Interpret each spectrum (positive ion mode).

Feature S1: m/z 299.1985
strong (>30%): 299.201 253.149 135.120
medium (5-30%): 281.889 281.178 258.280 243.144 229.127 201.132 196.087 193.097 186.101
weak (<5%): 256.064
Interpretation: Ion formula probably C20H27O2+. A better scan would help confirm this. Much of the strong signal is not assigned to this ion. tR 444 s.

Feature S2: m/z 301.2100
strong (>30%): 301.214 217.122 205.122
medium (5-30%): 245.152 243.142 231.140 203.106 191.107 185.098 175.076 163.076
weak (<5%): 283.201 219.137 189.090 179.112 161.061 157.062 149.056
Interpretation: Candidate ion formulas, none certain: C15H29N2O4+, score 0.35. tR 452 s.

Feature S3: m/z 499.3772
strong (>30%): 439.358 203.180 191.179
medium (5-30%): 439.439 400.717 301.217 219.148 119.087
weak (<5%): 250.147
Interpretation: Ion formula probably C32H51O4+. Estimated probability 0.86. tR 471 s.
Annotated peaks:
- 439.358: C30H47O2+ (loss of C2H4O2)
- 301.217: C20H29O2+
- 203.180: C15H23+
- 191.179: C14H23+

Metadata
Sample origin: Rosmarinus officinalis
MS platform: Maxis II qTOF
Setting: plant zone 7
Material: stem
Method: Maxis II qTOF
Data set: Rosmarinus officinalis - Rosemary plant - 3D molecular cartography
Tags: Rosmary, 3d molecular cartography
